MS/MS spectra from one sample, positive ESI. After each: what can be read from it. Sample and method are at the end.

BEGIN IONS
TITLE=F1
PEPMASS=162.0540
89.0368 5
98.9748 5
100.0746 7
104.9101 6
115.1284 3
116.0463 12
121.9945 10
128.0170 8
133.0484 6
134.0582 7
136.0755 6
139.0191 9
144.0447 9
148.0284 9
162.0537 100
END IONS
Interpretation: Ion formula C9H8NO2+; adduct and structure open. A better scan would help confirm this. tR 32 s.

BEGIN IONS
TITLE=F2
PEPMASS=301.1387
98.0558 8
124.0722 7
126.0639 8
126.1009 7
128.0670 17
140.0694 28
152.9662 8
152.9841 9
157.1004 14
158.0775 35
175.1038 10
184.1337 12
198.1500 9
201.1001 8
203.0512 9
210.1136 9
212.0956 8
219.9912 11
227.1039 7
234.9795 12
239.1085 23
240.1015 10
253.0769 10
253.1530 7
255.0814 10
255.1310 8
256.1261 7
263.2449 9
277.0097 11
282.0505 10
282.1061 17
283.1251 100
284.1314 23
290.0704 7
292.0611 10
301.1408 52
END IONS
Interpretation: Ion formula probably C13H21N2O6+. tR 42 s.

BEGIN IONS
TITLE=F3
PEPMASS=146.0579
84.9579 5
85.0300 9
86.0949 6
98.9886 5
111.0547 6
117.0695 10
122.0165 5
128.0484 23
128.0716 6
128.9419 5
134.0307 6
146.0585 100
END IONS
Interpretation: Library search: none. Formula: undetermined. By mass alone: 128.0484 C9H6N+. tR 58 s.

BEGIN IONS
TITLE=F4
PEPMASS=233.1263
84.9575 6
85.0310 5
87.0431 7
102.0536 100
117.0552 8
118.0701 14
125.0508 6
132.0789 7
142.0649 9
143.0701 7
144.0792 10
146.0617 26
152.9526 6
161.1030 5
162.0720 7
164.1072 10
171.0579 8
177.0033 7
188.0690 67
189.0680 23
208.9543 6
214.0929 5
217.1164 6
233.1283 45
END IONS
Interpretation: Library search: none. Formula: undetermined. Losses from the precursor: C2H7N to 188.0690. By mass alone: 164.1072 C10H14NO+, 142.0649 C10H8N+, 87.0431 C4H7O2+. tR 116 s.

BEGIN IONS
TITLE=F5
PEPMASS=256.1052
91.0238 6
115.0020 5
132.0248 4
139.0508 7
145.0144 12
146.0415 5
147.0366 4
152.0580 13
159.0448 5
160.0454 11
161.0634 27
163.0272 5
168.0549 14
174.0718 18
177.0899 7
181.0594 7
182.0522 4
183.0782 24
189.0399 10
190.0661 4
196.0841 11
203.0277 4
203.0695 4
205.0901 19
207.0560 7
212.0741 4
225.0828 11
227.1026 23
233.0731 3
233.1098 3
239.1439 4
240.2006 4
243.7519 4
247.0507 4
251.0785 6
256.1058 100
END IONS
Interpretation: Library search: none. Formula: undetermined. Losses from the precursor: C2H4O2 to 196.0841. tR 164 s.

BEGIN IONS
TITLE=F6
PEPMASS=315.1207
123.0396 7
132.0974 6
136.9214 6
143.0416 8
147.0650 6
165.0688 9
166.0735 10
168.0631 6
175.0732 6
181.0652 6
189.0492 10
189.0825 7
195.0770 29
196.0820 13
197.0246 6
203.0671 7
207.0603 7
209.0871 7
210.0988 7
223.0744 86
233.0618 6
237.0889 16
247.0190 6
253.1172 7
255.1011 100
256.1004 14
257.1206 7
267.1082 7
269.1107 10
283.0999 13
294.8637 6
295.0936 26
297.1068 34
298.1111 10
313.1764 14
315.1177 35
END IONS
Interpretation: Ion formula probably C18H19O5+. A better scan would help confirm this. tR 197 s.
Peak assignments: 147.0650 = C6H11O4+ | 165.0688 = C13H9+ | 181.0652 = C13H9O+ | 223.0744 = C15H11O2+ (C3H8O3 lost) | 255.1011 = C16H15O3+ (C2H4O2 lost)

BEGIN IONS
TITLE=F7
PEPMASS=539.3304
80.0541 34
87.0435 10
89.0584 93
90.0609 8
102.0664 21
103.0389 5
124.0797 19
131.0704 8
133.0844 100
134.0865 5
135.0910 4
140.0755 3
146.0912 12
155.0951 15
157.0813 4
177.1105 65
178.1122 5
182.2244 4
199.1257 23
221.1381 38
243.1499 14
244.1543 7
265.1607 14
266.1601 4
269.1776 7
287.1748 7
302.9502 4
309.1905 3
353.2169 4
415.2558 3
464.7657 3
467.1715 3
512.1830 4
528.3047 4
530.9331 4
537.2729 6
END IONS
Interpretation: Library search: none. Formula: undetermined. By mass alone: 146.0912 C5H12N3O2+, 131.0704 C6H11O3+, 103.0389 C4H7O3+, 87.0435 C4H7O2+. tR 212 s.

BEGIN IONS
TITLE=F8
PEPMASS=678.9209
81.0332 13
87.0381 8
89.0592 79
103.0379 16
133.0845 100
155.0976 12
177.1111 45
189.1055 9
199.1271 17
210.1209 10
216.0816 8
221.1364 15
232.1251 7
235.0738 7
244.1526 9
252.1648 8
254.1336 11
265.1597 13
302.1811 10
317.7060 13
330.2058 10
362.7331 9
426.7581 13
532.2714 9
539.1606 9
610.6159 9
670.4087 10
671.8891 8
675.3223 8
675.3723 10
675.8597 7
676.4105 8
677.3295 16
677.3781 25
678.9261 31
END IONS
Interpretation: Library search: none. Formula: undetermined. By mass alone: 103.0379 C4H7O3+, 89.0592 C4H9O2+. Often a marker: 89.0592 (polyethylene glycol unit); isomers are possible. tR 222 s.

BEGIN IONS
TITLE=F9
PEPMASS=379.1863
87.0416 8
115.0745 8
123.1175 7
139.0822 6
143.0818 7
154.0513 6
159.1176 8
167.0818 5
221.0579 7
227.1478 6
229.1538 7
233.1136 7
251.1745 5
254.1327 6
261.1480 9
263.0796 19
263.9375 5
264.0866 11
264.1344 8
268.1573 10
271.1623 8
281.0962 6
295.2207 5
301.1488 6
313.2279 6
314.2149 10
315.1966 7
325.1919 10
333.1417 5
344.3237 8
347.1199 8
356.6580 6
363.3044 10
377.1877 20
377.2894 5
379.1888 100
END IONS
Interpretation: Ion formula C22H28NaO4+; adduct and structure open. Another ion of the same compound would help confirm this. tR 245 s.

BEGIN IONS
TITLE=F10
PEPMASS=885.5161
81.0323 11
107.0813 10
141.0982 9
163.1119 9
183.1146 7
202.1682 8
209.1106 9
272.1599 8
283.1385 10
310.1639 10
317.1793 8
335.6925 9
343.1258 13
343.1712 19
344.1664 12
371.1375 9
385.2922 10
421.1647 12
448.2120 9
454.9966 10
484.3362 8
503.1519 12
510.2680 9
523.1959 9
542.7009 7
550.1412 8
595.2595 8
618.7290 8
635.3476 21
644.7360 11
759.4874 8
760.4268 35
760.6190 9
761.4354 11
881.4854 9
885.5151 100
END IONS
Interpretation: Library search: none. Formula: undetermined. By mass alone: 163.1119 C11H15O+, 107.0813 C3H11N2O2+. tR 255 s.

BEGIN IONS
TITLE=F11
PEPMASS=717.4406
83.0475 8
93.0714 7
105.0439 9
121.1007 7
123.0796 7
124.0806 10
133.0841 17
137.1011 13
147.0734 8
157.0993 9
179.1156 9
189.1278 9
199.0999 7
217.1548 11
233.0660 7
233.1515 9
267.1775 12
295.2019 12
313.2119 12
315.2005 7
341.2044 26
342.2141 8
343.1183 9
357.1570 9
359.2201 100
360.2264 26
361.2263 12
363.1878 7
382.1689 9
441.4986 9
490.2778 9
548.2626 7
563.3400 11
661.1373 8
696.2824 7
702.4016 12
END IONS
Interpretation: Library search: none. Formula: undetermined. By mass alone: 121.1007 C9H13+, 105.0439 C6H5N2+. tR 256 s.

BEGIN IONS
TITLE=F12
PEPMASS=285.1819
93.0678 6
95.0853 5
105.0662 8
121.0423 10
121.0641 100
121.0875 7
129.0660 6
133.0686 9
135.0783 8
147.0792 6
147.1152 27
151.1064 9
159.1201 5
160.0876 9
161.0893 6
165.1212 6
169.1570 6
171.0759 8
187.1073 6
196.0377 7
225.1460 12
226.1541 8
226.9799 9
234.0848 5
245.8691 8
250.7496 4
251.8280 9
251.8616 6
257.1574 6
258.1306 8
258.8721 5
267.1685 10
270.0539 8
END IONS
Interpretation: Ion formula probably C17H26NaO2+. A better scan would help confirm this. tR 265 s.
Peak assignments: 95.0853 = C7H11+ | 121.0641 = C8H9O+ | 135.0783 = C7H12NaO+ | 147.0792 = C10H11O+

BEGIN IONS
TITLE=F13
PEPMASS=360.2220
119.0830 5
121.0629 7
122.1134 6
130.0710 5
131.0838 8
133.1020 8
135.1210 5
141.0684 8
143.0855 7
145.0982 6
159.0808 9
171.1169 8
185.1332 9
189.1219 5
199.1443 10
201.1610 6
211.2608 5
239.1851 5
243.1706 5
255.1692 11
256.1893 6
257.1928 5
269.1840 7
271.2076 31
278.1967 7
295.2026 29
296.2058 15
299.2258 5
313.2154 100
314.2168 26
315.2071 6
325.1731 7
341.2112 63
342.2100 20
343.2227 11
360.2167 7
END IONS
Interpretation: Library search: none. Formula: undetermined. Losses from the precursor: H2O to 342.2100, CH2O2 + H2O to 296.2058. By mass alone: 171.1169 C13H15+, 143.0855 C11H11+. tR 270 s.

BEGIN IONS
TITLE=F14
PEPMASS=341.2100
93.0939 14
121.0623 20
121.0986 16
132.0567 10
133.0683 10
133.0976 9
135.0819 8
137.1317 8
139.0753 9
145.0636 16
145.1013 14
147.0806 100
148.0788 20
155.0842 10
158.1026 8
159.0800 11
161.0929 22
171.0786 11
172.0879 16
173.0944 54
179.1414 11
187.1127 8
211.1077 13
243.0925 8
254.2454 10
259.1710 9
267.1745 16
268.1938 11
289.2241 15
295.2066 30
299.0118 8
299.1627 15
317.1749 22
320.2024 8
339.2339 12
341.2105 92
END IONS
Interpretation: Ion formula probably C22H29O3+. tR 294 s.

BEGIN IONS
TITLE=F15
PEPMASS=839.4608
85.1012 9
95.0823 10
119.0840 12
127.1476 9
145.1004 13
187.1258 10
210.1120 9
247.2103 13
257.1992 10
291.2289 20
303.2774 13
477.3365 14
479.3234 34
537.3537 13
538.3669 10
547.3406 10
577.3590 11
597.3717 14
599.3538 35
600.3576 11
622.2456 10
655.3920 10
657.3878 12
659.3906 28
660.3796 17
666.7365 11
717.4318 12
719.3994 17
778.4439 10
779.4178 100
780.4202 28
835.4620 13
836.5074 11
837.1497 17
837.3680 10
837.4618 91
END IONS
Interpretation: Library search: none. Formula: undetermined. By mass alone: 145.1004 C11H13+, 127.1476 C9H19+, 85.1012 C6H13+. tR 404 s.

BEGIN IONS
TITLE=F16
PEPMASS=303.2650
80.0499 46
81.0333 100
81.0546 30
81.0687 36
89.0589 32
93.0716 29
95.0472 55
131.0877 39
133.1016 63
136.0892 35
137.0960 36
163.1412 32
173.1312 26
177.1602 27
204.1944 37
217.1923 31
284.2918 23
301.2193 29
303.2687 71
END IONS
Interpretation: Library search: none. Formula: undetermined. By mass alone: 89.0589 C4H9O2+, 80.0499 C5H6N+. Often a marker: 89.0589 (polyethylene glycol unit); isomers are possible. tR 440 s.

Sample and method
Sample origin: Homo sapiens
Mass spectrometer: maXis
Study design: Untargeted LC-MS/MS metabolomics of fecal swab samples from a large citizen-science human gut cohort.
Clinical group: healthy
Material: feces
Extract: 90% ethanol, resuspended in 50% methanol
Project: AmericanGut3K dataset
